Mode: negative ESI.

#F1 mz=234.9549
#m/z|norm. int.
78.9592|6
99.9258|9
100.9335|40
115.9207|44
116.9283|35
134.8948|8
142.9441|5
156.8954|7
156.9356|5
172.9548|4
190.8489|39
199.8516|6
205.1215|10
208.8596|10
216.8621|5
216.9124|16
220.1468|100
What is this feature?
Likely inorganic or metal-containing ion. The spectrum may be mixed. Retention 7.3 min. Collision energy 40.

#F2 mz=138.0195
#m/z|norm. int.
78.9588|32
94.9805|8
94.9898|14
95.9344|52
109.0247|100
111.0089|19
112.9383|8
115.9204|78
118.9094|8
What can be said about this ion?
Losses from the precursor: HCN to 111.0089. Small ions: 111.0089 C5H3O3-. Retention 7.3 min. Collision energy 40.

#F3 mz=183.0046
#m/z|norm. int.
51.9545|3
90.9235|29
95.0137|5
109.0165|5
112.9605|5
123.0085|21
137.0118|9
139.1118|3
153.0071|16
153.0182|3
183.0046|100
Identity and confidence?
Ion C6H3N2O5-, likely [M-H]- of C6H4N2O5; structure open. The spectrum may be mixed. Retention 7.4 min. Collision energy 40.

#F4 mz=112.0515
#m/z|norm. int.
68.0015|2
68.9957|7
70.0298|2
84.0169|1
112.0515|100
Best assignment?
The ion is C4H6N3O-. Retention 7.4 min. Collision energy 40.

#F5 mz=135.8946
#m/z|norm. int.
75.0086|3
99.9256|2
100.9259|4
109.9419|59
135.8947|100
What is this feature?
Likely inorganic or metal-containing ion. The spectrum may be mixed. Retention 7.4 min. Collision energy 40.

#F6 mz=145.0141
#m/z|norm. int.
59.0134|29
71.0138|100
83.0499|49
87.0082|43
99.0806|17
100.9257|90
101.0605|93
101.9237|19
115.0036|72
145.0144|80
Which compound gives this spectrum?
The ion is C5H5O5-. The spectrum may be mixed. Retention 7.4 min. Collision energy 40.

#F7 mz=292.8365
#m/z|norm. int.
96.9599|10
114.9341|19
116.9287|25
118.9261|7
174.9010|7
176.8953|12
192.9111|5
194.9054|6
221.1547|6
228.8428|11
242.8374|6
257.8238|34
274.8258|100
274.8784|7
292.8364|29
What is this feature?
Likely inorganic or metal-containing ion. Retention 7.4 min. Collision energy 40.

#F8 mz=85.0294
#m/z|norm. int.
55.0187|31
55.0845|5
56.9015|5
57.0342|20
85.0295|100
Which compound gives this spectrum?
Ion C4H5O2-, likely [M-H]- of C4H6O2; structure open. Retention 7.4 min. Collision energy 40.
Ranked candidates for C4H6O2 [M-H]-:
- Methacrylic acid, C=C(C)C(=O)O: 0.24
- Cyclopropane carboxylic acid, O=C(O)C1CC1: 0.08
- 3-methyl-2H-oxet-4-ol, CC1=C(O)OC1: 0.08
- not listed: 0.60
Assigned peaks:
- 85.0295: C4H5O2- precursor
- 57.0342: C3H5O- (CO lost)
- 55.0187: C3H3O- (CH2O lost)

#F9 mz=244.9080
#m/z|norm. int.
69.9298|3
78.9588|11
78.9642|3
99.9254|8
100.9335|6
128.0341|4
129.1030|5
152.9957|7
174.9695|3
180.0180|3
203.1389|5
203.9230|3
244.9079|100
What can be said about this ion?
Tentative composition C8Cl3N2O-. Retention 7.5 min. Collision energy 40.

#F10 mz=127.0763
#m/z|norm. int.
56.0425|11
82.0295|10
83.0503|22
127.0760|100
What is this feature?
Ion C7H11O2-, likely [M-H]- of C7H12O2; structure open. The spectrum may be mixed. Retention 7.5 min. Collision energy 40.
Ranked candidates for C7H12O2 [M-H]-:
- 2-heptenoic acid, CCCCC=CC(=O)O: 0.18
- Cyclohexanecarboxylic acid, O=C(O)C1CCCCC1: 0.14
- 3-Methyl-2-hexenoic acid, CCCC(C)=CC(=O)O: 0.06
- not listed: 0.62
Assigned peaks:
- 127.0760: C7H11O2- precursor
- 83.0503: C5H7O- (C2H4O lost)

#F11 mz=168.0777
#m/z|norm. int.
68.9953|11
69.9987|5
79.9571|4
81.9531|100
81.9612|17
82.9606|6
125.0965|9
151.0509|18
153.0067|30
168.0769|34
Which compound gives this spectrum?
Tentative composition C7H10N3O2-. The spectrum may be mixed. Retention 7.5 min. Collision energy 40.

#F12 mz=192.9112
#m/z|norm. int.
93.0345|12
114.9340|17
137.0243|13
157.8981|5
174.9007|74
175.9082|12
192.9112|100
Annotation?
Likely inorganic or metal-containing ion. Retention 7.5 min. Collision energy 40.

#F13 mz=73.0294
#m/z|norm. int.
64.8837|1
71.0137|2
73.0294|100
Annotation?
The ion is C3H5O2-. This scan alone may not settle the call. Retention 7.5 min. Collision energy 40.

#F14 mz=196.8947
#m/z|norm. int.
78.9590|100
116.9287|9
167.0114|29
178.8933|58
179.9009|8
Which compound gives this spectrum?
Likely inorganic or metal-containing ion. The spectrum may be mixed. Retention 7.5 min. Collision energy 40.

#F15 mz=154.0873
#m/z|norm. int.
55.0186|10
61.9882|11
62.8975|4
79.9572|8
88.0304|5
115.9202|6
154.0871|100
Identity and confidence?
Tentative composition C8H12NO2-. Retention 7.5 min. Collision energy 40.

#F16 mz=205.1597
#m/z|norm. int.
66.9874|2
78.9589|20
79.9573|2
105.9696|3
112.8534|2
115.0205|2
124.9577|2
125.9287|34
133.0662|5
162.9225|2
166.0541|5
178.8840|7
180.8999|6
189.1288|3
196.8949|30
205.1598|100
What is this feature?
Tentative composition C14H21O-. This spectrum alone may not be enough to confirm it. Retention 7.6 min. Collision energy 40.

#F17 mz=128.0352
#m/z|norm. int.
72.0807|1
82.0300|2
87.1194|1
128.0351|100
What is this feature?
The ion is C5H6NO3-. Retention 7.7 min. Collision energy 40.

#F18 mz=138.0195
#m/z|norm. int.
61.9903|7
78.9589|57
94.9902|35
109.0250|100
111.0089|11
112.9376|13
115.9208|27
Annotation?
Losses from the precursor: HCN to 111.0089. Small ions: 111.0089 C5H3O3-. Retention 7.7 min. Collision energy 40.

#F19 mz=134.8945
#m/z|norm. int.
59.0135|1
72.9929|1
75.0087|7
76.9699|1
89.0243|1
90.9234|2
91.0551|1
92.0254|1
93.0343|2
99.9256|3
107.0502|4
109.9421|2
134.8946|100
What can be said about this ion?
Unassigned. The spectrum may be mixed. Retention 7.7 min. Collision energy 40.

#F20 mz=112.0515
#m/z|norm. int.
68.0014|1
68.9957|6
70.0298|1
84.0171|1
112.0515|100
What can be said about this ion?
The ion is C4H6N3O-. Retention 7.8 min. Collision energy 40.

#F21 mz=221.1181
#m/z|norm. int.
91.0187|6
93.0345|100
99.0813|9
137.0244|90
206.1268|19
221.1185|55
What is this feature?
[M-H]- of C13H18O3; a weak lead is Hexyl salicylate, CCCCCCOC(=O)c1ccccc1O or something close to it. Likely class: Benzene and substituted derivatives. Retention 7.8 min. Collision energy 40.
Ranked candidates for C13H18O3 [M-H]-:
- Hexyl salicylate, CCCCCCOC(=O)c1ccccc1O: 0.39
- not listed: 0.61
Assigned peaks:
- 221.1185: C13H17O3- precursor
- 137.0244: C7H5O3- (C6H12 lost)
- 99.0813: C6H11O-
- 93.0345: C6H5O-

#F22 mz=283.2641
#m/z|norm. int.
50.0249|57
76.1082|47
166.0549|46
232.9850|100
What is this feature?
The ion is C18H35O2-. Much of the strong signal is not assigned to this ion. Retention 7.8 min. Collision energy 40.

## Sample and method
MS platform: Thermo Q Exactive HF-X Orbitrap
Method: data-dependent MS/MS, negative mode
Run type: pooled QC
Run details: material: Brain; chromatography: HILIC; SeQuant ZIC- pHILIC (150 x 2.1mm,5um)
Data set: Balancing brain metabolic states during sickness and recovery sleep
